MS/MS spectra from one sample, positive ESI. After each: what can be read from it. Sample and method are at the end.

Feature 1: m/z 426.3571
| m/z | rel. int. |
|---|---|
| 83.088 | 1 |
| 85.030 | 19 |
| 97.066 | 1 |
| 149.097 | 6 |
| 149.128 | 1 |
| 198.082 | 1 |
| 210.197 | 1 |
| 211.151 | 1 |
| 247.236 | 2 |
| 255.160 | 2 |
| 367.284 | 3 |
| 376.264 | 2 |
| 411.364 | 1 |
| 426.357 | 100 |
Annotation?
Ion formula C25H48NO4+; adduct and structure open. RT 491 s.

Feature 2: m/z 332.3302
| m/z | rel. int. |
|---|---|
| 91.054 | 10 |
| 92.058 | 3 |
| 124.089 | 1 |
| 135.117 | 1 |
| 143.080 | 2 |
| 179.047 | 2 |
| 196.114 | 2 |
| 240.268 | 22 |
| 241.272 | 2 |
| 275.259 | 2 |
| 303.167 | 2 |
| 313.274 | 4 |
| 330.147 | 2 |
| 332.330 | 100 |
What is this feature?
Tentatively Benzyl-dimethyl-tetradecylammonium, CCCCCCCCCCCCCC[N+](C)(C)Cc1ccccc1 or a related isomer (C23H42N, [M]+). Class: Benzene and substituted derivatives. RT 494 s.
Peaks:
  332.330 = C23H42N+ (precursor)
  240.268 = C16H34N+ loss of C7H8
  135.117 = C10H15+
  91.054 = C7H7+
Ranked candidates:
  Benzyl-dimethyl-tetradecylammonium, CCCCCCCCCCCCCC[N+](C)(C)Cc1ccccc1 as [M]+, p=58%
  N-benzylhexadecan-1-amine, CCCCCCCCCCCCCCCCNCc1ccccc1 as [M+H]+, p=4%
  Piptamine(antibiotic), CCCCCCCCCCCCCCCN(C)Cc1ccccc1 as [M+H]+, p=3%
  none of these, p=35%

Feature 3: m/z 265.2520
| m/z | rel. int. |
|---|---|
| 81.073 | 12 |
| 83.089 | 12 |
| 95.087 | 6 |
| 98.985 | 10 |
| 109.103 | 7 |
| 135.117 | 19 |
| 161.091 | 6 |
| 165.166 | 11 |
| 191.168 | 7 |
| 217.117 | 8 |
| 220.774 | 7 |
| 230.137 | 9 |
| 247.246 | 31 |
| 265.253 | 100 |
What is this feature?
Ion formula C18H33O+; adduct and structure open. RT 505 s.

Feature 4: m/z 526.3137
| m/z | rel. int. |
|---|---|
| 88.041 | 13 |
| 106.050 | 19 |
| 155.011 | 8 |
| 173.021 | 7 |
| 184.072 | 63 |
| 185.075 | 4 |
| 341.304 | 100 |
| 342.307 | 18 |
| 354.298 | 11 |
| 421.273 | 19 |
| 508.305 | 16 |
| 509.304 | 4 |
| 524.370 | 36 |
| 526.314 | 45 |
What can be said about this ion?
Tentatively the lipid LPS 18:0 (C24H48NO9P, [M+H]+). RT 499 s.
Peaks:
  526.314 = C24H49NO9P+ (precursor)
  508.305 = C24H47NO8P+ loss of H2O
  421.273 = C21H42O6P+
  341.304 = C21H41O3+
  184.072 = C5H15NO4P+
  173.021 = C3H10O6P+
  155.011 = C3H8O5P+
  106.050 = C3H8NO3+

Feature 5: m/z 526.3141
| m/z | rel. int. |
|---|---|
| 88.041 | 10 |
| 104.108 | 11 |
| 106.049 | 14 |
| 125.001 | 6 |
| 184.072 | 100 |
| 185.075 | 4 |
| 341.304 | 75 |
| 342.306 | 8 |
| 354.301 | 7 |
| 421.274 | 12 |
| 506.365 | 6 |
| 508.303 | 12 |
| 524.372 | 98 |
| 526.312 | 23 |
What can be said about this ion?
Likely the lipid LPS 18:0 (C24H48NO9P, [M+H]+). RT 501 s.
Peaks:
  526.312 = C24H49NO9P+ (precursor)
  508.303 = C24H47NO8P+ loss of H2O
  354.301 = C21H40NO3+
  341.304 = C21H41O3+
  184.072 = C5H15NO4P+
  106.049 = C3H8NO3+
  104.108 = C5H14NO+

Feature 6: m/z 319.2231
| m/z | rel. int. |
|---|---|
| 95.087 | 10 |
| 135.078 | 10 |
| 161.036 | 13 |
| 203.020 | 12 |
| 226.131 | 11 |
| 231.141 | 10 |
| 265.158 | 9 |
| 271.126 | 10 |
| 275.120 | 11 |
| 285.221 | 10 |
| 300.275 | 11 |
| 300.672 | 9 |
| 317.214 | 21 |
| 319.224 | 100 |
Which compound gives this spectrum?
Ion formula C18H32NaO3+; adduct and structure open. This ion alone may not settle the call. RT 488 s.

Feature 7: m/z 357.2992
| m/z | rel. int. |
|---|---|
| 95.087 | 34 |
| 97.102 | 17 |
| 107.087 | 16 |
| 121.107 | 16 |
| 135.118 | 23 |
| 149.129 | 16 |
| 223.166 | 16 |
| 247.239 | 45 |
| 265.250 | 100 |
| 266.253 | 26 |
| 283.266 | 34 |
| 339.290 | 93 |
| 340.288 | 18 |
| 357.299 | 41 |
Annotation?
Ion formula C21H41O4+; adduct and structure open. RT 501 s.

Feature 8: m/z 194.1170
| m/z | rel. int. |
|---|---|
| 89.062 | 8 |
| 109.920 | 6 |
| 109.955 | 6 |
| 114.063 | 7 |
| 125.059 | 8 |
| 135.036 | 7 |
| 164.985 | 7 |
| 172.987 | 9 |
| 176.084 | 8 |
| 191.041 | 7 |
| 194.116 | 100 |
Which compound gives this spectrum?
Ion formula C11H16NO2+; adduct and structure open. RT 496 s.

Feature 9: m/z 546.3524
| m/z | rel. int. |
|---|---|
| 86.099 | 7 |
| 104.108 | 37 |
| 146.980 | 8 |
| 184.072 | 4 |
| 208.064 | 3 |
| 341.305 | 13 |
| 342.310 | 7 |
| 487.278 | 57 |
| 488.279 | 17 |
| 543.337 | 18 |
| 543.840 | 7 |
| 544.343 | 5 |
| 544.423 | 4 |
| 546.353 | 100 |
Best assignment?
Tentatively the lipid LPC 18:0 (C26H54NO7P, [M+Na]+). RT 504 s.

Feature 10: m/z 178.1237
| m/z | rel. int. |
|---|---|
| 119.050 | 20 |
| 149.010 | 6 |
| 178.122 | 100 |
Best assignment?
Best ion formula, uncertain: C11H16NO+. RT 504 s.
Peaks:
  178.122 = C11H16NO+ (precursor)
  119.050 = C8H7O+ loss of C3H9N

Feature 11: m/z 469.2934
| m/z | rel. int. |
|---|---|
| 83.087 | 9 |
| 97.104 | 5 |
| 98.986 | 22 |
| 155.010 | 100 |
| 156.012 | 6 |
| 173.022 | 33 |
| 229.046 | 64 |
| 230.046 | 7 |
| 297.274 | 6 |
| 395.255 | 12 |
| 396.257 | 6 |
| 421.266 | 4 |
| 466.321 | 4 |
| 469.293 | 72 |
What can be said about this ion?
Tentatively the lipid LPG O-16:1 (C22H45O8P, [M+H]+). A better scan would help confirm this. RT 486 s.
Peaks:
  469.293 = C22H46O8P+ (precursor)
  395.255 = C19H40O6P+ loss of C3H6O2
  173.022 = C3H10O6P+
  155.010 = C3H8O5P+

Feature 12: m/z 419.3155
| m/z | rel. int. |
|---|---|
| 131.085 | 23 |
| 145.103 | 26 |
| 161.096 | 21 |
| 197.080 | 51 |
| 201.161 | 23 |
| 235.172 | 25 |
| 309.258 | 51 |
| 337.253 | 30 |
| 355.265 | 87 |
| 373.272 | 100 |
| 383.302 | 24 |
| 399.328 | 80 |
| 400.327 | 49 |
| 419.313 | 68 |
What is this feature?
Small ions: 131.085 C10H11+. RT 488 s.

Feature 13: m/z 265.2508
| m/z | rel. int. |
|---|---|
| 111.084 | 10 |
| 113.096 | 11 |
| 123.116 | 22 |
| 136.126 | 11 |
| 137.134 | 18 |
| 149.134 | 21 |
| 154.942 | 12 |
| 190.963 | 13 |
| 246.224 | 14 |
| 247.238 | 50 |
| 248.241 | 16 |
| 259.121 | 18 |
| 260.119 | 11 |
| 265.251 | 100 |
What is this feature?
Ion formula C18H33O+; adduct and structure open. A better scan would help confirm this. RT 505 s.

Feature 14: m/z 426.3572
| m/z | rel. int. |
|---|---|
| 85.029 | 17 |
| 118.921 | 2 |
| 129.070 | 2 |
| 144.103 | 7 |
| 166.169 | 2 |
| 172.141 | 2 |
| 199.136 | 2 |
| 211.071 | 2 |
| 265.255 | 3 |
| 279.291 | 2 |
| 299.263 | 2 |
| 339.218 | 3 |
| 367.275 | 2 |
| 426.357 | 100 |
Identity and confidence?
Ion formula C25H48NO4+; adduct and structure open. RT 493 s.

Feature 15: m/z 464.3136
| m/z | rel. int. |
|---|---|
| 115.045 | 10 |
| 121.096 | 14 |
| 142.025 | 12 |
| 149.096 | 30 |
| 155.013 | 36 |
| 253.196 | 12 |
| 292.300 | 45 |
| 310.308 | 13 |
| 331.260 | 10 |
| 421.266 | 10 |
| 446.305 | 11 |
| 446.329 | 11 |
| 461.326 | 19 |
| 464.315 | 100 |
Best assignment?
Best ion formula, uncertain: C23H47NO6P+. A better scan would help confirm this. RT 487 s.

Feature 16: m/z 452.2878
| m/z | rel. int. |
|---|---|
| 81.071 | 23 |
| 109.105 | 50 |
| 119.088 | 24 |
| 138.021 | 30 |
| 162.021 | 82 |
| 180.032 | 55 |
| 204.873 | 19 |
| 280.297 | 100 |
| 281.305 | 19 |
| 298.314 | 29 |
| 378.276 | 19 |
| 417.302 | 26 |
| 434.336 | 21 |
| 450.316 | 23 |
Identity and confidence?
Not annotated. RT 489 s.

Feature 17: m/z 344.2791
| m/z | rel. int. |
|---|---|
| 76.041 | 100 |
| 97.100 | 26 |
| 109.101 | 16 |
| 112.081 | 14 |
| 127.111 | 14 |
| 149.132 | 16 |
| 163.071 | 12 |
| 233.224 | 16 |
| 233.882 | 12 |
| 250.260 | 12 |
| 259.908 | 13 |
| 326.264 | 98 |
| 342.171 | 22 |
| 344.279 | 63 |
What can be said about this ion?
Ion formula C19H38NO4+; adduct and structure open. Some main peaks are unassigned, so the spectrum may be mixed. RT 490 s.

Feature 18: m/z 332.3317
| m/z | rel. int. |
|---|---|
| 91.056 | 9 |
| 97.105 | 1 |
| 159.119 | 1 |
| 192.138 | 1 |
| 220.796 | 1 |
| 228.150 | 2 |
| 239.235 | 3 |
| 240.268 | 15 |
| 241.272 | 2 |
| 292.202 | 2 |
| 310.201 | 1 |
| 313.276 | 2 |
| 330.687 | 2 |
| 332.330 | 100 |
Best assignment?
Tentatively Benzyl-dimethyl-tetradecylammonium, CCCCCCCCCCCCCC[N+](C)(C)Cc1ccccc1 or a related isomer (C23H42N, [M]+). RT 495 s.

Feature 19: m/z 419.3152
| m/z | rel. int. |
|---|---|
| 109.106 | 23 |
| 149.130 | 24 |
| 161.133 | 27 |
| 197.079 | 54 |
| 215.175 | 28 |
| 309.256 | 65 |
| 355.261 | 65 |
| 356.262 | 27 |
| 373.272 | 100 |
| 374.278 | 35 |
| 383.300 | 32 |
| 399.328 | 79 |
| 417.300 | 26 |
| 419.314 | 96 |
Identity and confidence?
Ion formula C26H43O4+; adduct and structure open. A better scan would help confirm this. RT 487 s.

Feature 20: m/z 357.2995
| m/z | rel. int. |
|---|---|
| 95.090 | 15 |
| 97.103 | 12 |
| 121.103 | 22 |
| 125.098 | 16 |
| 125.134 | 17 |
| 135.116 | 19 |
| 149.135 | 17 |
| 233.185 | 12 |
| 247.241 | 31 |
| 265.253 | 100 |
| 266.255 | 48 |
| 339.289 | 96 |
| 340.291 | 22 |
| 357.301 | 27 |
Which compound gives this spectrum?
Ion formula C21H41O4+; adduct and structure open. A better scan would help confirm this. RT 502 s.

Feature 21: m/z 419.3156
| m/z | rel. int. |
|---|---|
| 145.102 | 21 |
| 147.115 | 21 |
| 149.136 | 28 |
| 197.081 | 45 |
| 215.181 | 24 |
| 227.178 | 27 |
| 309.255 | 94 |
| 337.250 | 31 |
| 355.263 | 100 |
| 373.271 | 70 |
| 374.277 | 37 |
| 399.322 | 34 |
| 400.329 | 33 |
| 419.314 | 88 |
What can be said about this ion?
Best ion formula, uncertain: C26H43O4+. A better scan would help confirm this. RT 486 s.

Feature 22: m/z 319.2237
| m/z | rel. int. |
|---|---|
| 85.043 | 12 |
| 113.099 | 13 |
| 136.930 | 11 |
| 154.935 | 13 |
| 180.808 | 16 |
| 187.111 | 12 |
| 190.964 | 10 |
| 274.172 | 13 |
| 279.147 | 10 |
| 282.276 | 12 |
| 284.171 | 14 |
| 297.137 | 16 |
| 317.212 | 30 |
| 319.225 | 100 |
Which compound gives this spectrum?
Ion formula C18H32NaO3+; adduct and structure open. This ion alone may not settle the call. RT 490 s.

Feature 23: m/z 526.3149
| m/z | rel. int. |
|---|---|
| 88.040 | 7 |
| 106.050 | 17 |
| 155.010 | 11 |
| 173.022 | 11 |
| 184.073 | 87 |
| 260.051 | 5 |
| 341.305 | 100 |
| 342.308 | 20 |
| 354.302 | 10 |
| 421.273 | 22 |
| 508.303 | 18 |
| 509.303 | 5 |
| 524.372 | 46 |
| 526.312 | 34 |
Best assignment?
Tentatively the lipid LPS 18:0 (C24H48NO9P, [M+H]+). RT 496 s.
Peaks:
  526.312 = C24H49NO9P+ (precursor)
  508.303 = C24H47NO8P+ loss of H2O
  421.273 = C21H42O6P+
  341.305 = C21H41O3+
  184.073 = C5H15NO4P+
  173.022 = C3H10O6P+
  155.010 = C3H8O5P+
  106.050 = C3H8NO3+

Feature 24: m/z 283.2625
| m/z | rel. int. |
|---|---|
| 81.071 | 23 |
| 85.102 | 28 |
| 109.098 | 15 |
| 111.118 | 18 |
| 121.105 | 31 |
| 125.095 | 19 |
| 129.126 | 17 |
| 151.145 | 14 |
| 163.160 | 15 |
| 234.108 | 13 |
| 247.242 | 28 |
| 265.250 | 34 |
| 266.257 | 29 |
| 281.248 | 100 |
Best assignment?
Ion formula C18H35O2+; adduct and structure open. RT 495 s.

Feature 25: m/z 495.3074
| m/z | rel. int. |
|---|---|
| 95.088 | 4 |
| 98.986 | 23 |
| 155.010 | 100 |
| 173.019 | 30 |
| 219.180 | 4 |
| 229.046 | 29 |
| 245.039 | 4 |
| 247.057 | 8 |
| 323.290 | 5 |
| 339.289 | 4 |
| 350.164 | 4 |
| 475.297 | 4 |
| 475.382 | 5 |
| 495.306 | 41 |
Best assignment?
Tentatively the lipid LPG O-18:2 (C24H47O8P, [M+H]+). A better scan would help confirm this. RT 504 s.
Peaks:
  495.306 = C24H48O8P+ (precursor)
  339.289 = C21H39O3+
  247.057 = C6H16O8P+
  229.046 = C6H14O7P+
  155.010 = C3H8O5P+

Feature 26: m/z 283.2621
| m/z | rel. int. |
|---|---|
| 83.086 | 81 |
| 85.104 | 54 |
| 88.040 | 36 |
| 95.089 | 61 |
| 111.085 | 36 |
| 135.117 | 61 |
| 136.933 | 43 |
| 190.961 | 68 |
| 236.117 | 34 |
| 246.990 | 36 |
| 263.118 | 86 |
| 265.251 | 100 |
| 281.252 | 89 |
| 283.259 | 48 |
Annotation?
Small ions: 83.086 C6H11+. RT 497 s.

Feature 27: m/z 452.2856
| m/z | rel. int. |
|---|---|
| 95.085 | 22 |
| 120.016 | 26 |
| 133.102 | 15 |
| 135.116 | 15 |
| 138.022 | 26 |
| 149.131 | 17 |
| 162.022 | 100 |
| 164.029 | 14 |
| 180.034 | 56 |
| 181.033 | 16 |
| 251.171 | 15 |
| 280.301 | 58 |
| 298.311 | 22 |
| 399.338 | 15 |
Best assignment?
Small ions: 135.116 C10H15+, 133.102 C10H13+. RT 488 s.

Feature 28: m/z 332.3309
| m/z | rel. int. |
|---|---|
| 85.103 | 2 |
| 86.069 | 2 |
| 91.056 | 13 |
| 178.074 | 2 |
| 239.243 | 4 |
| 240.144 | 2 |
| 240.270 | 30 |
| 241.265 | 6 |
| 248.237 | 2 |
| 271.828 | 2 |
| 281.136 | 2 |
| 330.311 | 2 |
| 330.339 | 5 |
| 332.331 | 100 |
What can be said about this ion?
Best ion formula, uncertain: C23H42N+. RT 492 s.

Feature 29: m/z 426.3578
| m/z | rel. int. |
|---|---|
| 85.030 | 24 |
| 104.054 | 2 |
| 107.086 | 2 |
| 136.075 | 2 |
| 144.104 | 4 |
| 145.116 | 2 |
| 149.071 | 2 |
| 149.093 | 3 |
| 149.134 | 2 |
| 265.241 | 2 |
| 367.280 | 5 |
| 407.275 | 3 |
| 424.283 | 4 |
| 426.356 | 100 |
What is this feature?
Ion formula C25H48NO4+; adduct and structure open. RT 492 s.

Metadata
Organism: Mus musculus
Acquired on: maXis
Material: feces
Antibiotics: none
Time: 5 months
Strain: FVB
Extract: ethanol-water (9:1)
Health: NASH driven HCC, TGFbRflox/flox
Treatment: high-fat diet
Method: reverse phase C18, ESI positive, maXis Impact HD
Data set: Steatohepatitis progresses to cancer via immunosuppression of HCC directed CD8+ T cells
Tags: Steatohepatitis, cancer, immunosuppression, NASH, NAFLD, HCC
